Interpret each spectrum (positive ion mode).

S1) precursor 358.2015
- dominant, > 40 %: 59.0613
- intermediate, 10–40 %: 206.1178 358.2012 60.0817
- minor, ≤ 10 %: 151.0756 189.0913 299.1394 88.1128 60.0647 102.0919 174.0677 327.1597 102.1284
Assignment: Ion formula C21H28NO4+; adduct and structure open. Much of the strong signal is not assigned to this ion. It comes off at 111 s.

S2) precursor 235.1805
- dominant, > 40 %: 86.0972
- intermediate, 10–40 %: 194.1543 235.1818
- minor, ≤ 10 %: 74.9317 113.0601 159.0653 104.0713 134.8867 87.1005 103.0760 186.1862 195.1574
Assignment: Ion formula C14H23N2O+; adduct and structure open. This scan alone may not settle the call. It comes off at 117 s.
Fragment ions: 235.1818 = precursor; 194.1543 = C12H20NO+ loss of C2H3N; 86.0972 = C5H12N+

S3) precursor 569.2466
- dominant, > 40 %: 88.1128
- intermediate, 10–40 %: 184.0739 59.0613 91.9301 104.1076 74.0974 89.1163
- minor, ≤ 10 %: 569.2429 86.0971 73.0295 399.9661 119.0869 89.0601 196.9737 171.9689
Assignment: Small ions: 104.1076 C5H14NO+, 88.1128 C5H14N+, 86.0971 C5H12N+, 74.0974 C4H12N+, 59.0613 C2H7N2+. Commonly read as 104.1076 (choline), though other structures fit. It comes off at 140 s.

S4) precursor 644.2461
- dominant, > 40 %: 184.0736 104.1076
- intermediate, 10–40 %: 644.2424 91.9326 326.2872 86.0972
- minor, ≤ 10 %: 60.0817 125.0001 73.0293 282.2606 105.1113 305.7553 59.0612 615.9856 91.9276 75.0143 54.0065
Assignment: Small ions: 104.1076 C5H14NO+, 86.0972 C5H12N+, 73.0293 C3H5O2+, 60.0817 C3H10N+. Commonly read as 104.1076 (choline), though other structures fit. It comes off at 140 s.

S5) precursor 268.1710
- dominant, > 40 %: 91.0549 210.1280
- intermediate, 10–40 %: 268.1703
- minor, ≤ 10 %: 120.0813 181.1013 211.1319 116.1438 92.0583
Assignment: [M+H]+ of C18H21NO; best candidate, uncertain: 4-(dibenzylamino)butan-2-one, CC(=O)CCN(Cc1ccccc1)Cc1ccccc1. It comes off at 146 s.
Fragment ions: 268.1703 = precursor; 210.1280 = C15H16N+ loss of C3H6O; 181.1013 = C14H13+ loss of C4H9NO; 120.0813 = C8H10N+; 91.0549 = C7H7+
Possible structures for C18H21NO [M+H]+ (probability): 4-(dibenzylamino)butan-2-one, CC(=O)CCN(Cc1ccccc1)Cc1ccccc1, p=61%; not listed, p=39%

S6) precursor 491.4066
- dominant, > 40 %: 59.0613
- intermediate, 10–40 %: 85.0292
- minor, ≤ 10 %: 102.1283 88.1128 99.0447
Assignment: Tentative composition C26H55N2O6+. Another ion of the same compound would help confirm this. It comes off at 199 s.
Fragment ions: 102.1283 = C6H16N+; 99.0447 = C5H7O2+; 88.1128 = C5H14N+; 85.0292 = C4H5O2+; 59.0613 = C2H7N2+

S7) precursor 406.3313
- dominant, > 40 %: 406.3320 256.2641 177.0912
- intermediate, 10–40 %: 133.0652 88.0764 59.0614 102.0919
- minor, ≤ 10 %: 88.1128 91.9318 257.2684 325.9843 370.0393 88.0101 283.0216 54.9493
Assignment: Tentative composition C25H44NO3+. Another ion of the same compound would help confirm this. It comes off at 227 s.
Fragment ions: 406.3320 = precursor; 256.2641 = C16H34NO+; 177.0912 = C11H13O2+; 133.0652 = C9H9O+; 102.0919 = C5H12NO+; 88.1128 = C5H14N+; 88.0764 = C4H10NO+

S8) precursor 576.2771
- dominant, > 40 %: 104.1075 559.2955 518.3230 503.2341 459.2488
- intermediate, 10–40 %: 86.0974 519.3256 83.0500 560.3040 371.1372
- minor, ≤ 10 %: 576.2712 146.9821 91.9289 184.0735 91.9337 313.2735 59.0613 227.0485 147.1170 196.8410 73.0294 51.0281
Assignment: Small ions: 104.1075 C5H14NO+, 86.0974 C5H12N+. Commonly read as 104.1075 (choline), though other structures fit. It comes off at 243 s.

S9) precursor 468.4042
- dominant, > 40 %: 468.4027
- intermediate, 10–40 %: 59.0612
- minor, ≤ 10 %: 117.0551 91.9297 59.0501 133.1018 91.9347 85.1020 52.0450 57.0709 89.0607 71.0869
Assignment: Small ions: 133.1018 C10H13+, 117.0551 C5H9O3+, 89.0607 C4H9O2+, 85.1020 C6H13+, 71.0869 C5H11+, 59.0612 C2H7N2+, 59.0501 C3H7O+, 57.0709 C4H9+. Commonly read as 89.0607 (polyethylene glycol unit), though other structures fit. It comes off at 288 s.

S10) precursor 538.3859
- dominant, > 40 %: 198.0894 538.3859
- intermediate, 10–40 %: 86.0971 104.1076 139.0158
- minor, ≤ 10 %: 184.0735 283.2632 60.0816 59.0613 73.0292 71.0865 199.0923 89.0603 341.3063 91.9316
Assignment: C27H57NO7P+; most likely C27H56NO7P as [M+H]+. No structure assigned. It comes off at 320 s.
Fragment ions: 538.3859 = precursor; 283.2632 = C18H35O2+; 198.0894 = C6H17NO4P+; 139.0158 = C3H8O4P+; 104.1076 = C5H14NO+; 86.0971 = C5H12N+; 60.0816 = C3H10N+
Possible structures (probability): CCCCCCCCCCCCCCCCOCC(COP(=O)(OC)OCC[N+](C)(C)C)OC(C)=O as [M]+, p=12%; CCCCCCCCCCCCCCCCCC(=O)OCC(O)COP(=O)([O-])OCCC[N+](C)(C)C as [M+H]+, p=5%; CCCCCCCCCCCCCCCCCC(=O)OCC(COP(=O)(O)OCC[N+](C)(C)C)OC as [M+H]+, p=3%; not listed, p=80%

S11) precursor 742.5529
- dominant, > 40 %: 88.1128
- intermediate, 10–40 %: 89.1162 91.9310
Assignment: Tentative composition C50H73NNaO2+. It comes off at 557 s.
Fragment ions: 88.1128 = C5H14N+

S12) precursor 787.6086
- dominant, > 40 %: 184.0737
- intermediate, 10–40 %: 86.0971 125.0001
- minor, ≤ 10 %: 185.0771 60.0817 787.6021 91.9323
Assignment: Tentative composition C44H85NO8P+. The selected precursor is its M+1 isotope peak. It comes off at 731 s.

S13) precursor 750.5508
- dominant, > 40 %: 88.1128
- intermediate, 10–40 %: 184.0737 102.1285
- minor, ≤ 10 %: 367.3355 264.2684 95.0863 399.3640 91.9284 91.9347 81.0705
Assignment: Small ions: 102.1285 C6H16N+, 88.1128 C5H14N+. It comes off at 872 s.

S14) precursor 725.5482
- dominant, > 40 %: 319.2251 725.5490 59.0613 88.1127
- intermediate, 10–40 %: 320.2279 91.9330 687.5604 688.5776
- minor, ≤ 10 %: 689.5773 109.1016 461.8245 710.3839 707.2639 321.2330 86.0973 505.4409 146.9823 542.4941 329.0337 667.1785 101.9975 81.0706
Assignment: Small ions: 109.1016 C8H13+, 88.1127 C5H14N+, 59.0613 C2H7N2+. It comes off at 919 s.

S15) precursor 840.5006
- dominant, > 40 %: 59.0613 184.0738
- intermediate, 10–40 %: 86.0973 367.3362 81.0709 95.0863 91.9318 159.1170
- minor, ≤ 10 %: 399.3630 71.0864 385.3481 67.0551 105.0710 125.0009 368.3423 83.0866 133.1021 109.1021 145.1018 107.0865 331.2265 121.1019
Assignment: Small ions: 145.1018 C11H13+, 133.1021 C10H13+, 121.1019 C9H13+, 109.1021 C8H13+, 107.0865 C8H11+, 105.0710 C8H9+, 95.0863 C7H11+, 86.0973 C5H12N+, 83.0866 C6H11+, 81.0709 C6H9+, 71.0864 C5H11+, 67.0551 C5H7+, 59.0613 C2H7N2+. It comes off at 932 s.

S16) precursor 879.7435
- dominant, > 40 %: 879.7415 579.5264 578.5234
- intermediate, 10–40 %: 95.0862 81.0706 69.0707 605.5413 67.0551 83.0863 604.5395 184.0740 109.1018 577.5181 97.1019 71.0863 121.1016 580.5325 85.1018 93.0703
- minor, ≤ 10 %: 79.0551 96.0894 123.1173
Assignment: Small ions: 123.1173 C9H15+, 121.1016 C9H13+, 109.1018 C8H13+, 97.1019 C7H13+, 95.0862 C7H11+, 93.0703 C7H9+, 85.1018 C6H13+, 83.0863 C6H11+, 81.0706 C6H9+, 79.0551 C6H7+, 71.0863 C5H11+, 69.0707 C5H9+, 67.0551 C5H7+. It comes off at 1000 s.

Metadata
Source: Homo sapiens
MS platform: Q-Exactive
Preparation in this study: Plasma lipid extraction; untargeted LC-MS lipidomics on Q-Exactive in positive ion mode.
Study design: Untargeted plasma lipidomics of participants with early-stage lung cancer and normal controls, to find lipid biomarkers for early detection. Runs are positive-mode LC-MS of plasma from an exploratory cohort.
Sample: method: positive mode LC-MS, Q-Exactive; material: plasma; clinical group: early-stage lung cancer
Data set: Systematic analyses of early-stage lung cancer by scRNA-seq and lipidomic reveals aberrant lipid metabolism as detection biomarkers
